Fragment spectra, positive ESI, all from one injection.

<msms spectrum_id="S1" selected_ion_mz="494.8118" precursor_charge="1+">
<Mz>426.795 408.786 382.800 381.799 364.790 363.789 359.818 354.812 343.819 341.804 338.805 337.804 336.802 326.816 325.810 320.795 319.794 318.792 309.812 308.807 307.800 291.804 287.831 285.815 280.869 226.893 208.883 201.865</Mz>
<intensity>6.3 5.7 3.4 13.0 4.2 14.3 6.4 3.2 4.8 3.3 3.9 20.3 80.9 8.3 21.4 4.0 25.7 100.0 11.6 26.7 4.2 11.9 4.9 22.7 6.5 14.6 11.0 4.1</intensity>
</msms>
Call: Likely inorganic or metal-containing ion. (p = 0.80). RT = 10.2 min

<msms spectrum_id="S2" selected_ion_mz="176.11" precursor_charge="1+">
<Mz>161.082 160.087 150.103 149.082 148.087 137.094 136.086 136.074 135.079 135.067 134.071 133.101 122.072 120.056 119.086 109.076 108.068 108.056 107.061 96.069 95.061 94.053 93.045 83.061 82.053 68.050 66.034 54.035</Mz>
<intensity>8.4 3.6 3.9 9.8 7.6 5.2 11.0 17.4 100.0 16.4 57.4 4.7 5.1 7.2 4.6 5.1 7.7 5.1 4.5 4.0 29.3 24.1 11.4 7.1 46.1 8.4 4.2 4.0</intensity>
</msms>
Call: Unknown. RT = 10.2 min

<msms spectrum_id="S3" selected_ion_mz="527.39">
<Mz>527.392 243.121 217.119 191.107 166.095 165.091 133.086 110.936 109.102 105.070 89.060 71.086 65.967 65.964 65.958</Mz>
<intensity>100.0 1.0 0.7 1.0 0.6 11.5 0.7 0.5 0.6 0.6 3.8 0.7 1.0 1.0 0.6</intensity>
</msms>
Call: Low-mass fragments fit 89.060 C4H9O2+, 71.086 C5H11+. RT = 10.2 min

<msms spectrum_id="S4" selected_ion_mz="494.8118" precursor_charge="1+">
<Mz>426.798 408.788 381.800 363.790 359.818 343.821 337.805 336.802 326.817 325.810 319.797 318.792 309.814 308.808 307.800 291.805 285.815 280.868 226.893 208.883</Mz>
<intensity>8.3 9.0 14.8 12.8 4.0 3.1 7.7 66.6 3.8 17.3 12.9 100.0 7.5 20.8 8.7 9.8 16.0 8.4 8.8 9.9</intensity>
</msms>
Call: Likely inorganic or metal-containing ion. (p = 0.80). RT = 10.2 min

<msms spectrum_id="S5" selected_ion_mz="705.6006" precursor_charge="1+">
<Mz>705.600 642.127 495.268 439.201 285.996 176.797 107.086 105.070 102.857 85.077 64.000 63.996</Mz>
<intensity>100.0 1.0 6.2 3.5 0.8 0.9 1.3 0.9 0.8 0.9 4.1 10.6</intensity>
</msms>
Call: Low-mass fragments fit 107.086 C8H11+, 105.070 C8H9+. RT = 10.2 min

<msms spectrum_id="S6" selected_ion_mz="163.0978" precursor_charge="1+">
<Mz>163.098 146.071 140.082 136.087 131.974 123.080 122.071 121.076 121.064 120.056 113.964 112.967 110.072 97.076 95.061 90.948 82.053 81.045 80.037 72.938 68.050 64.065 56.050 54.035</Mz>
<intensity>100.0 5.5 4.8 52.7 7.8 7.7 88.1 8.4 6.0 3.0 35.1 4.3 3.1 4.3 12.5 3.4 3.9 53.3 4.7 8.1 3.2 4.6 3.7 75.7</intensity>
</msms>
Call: Low-mass fragments fit 146.071 C8H8N3+, 136.087 C7H10N3+, 123.080 C8H11O+, 122.071 C6H8N3+, 121.076 C7H9N2+, 95.061 C5H7N2+, 81.045 C4H5N2+. RT = 10.2 min

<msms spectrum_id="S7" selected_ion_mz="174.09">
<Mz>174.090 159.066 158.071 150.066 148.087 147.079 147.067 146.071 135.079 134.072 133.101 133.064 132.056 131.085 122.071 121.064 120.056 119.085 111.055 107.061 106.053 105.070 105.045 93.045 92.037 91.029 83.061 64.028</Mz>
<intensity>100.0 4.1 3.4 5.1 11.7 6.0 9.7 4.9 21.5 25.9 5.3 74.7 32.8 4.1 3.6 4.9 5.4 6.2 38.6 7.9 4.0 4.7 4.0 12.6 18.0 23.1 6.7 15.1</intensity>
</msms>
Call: Low-mass fragments fit 159.066 C8H7N4+, 147.067 C7H7N4+, 146.071 C8H8N3+, 134.072 C7H8N3+, 132.056 C7H6N3+, 131.085 C10H11+, 120.056 C6H6N3+, 119.085 C9H11+, 107.061 C6H7N2+, 105.070 C8H9+, 105.045 C6H5N2+. RT = 10.2 min

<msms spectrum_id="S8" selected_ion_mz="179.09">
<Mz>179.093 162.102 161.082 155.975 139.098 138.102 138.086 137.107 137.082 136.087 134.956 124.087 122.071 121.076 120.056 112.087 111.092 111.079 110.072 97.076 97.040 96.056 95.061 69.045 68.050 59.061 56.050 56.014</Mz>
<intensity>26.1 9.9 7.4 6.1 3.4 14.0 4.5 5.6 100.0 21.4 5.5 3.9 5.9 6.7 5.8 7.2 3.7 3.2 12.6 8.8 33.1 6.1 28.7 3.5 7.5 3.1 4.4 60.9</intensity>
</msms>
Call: Low-mass fragments fit 137.082 C6H9N4+, 112.087 C5H10N3+, 110.072 C5H8N3+, 97.076 C5H9N2+, 97.040 C4H5N2O+, 96.056 C4H6N3+, 95.061 C5H7N2+, 68.050 C4H6N+. RT = 10.2 min

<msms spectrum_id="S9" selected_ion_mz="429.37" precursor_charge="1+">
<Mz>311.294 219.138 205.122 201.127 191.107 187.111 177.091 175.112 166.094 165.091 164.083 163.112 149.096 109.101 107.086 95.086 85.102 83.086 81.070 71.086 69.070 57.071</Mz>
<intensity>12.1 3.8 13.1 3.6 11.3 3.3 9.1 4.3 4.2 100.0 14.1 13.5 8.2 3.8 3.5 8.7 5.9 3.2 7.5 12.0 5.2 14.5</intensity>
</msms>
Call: Low-mass fragments fit 163.112 C11H15O+, 149.096 C10H13O+, 95.086 C7H11+, 85.102 C6H13+, 81.070 C6H9+, 71.086 C5H11+, 69.070 C5H9+. RT = 10.2 min

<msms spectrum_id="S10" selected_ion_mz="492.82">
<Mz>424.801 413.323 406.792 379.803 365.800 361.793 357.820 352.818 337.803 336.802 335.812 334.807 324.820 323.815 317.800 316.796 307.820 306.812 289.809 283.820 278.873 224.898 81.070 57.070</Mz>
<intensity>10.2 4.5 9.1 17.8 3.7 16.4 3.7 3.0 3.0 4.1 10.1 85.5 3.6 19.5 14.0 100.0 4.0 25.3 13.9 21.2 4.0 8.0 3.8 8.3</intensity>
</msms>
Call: Likely inorganic or metal-containing ion. (p = 0.80). RT = 10.2 min

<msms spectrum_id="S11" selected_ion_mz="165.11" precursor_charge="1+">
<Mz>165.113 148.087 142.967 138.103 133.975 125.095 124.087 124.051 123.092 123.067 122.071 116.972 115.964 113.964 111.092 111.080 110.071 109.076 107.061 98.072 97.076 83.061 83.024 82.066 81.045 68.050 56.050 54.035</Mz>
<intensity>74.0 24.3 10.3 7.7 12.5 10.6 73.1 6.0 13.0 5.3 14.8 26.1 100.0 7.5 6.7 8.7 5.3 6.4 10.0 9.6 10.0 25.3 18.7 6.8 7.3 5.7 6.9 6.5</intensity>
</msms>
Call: Low-mass fragments fit 111.092 C6H11N2+, 98.072 C4H8N3+, 97.076 C5H9N2+, 83.061 C4H7N2+, 82.066 C5H8N+, 68.050 C4H6N+. RT = 10.2 min

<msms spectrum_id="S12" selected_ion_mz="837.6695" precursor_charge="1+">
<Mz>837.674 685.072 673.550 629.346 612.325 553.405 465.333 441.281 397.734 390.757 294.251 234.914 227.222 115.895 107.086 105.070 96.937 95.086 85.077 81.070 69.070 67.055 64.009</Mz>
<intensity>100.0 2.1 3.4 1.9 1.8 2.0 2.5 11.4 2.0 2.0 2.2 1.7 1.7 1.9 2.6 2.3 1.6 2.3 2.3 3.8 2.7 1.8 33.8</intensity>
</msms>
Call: Low-mass fragments fit 107.086 C8H11+, 105.070 C8H9+, 95.086 C7H11+, 85.077 C4H9N2+, 81.070 C6H9+, 69.070 C5H9+, 67.055 C5H7+. RT = 10.2 min

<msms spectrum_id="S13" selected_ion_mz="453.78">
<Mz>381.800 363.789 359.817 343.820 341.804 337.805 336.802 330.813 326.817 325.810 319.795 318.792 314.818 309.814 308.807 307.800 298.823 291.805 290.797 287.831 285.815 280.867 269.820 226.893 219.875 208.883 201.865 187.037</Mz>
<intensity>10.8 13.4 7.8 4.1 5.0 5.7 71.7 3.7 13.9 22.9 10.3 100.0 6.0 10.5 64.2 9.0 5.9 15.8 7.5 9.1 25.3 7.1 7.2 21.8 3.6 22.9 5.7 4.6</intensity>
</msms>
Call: Likely inorganic or metal-containing ion. (p = 0.80). RT = 10.2 min

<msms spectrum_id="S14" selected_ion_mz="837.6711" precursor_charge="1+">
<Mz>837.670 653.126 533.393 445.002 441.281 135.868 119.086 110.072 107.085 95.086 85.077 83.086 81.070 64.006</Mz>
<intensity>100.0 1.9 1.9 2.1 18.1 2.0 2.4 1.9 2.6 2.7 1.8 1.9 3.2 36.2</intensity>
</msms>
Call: Low-mass fragments fit 119.086 C9H11+, 95.086 C7H11+, 83.086 C6H11+, 81.070 C6H9+. RT = 10.2 min

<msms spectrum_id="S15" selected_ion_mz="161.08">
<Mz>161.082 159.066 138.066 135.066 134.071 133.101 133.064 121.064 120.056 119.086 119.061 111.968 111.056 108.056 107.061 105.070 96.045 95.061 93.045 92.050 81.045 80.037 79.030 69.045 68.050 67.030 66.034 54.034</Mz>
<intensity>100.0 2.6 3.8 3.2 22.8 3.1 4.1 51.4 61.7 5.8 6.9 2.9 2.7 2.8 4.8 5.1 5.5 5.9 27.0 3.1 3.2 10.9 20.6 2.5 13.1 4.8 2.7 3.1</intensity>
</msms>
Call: Low-mass fragments fit 135.066 C6H7N4+, 107.061 C6H7N2+, 96.045 C5H6NO+, 95.061 C5H7N2+, 93.045 C5H5N2+, 92.050 C6H6N+, 79.030 C4H3N2+, 68.050 C4H6N+, 67.030 C3H3N2+. RT = 10.2 min

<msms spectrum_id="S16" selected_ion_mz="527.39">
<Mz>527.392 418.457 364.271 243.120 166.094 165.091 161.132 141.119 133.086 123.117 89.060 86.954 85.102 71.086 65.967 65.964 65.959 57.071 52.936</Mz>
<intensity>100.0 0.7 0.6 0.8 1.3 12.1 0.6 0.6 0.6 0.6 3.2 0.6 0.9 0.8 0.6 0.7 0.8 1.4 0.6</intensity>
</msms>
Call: Low-mass fragments fit 123.117 C9H15+, 89.060 C4H9O2+, 85.102 C6H13+, 71.086 C5H11+. RT = 10.2 min

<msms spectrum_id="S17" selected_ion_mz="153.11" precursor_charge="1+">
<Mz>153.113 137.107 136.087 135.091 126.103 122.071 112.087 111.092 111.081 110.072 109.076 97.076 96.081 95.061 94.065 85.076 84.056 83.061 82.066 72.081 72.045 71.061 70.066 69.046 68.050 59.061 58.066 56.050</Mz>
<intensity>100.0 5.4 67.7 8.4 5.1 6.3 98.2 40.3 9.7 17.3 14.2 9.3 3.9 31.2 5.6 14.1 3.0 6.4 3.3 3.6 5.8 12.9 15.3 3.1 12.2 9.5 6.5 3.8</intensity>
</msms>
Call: Low-mass fragments fit 85.076 C4H9N2+, 71.061 C3H7N2+, 70.066 C4H8N+. RT = 10.2 min

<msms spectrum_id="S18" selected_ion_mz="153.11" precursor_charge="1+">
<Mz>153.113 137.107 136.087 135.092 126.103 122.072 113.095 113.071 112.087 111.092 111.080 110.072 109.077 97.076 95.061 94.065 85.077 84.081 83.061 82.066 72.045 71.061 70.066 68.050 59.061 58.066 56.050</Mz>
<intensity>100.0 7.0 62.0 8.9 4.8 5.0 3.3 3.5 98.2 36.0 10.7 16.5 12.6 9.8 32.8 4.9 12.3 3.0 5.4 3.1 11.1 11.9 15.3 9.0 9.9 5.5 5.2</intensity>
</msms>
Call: Low-mass fragments fit 85.077 C4H9N2+. RT = 10.2 min

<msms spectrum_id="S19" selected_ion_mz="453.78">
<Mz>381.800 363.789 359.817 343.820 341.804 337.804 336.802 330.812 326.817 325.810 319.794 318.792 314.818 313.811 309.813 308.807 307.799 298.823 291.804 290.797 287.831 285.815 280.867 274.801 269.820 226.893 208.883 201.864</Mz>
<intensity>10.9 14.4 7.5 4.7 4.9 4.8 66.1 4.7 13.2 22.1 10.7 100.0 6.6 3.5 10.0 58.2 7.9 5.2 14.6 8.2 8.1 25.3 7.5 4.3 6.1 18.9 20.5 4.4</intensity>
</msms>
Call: Likely inorganic or metal-containing ion. (p = 0.80). RT = 10.2 min

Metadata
Species: Euphorbiaceae
Instrument: Q-Exactive Plus
Preparation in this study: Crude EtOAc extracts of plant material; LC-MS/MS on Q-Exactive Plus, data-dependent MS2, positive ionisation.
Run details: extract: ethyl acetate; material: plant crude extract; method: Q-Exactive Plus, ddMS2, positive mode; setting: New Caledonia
Data set: New Caledonian Euphorbiaceae part2
Repository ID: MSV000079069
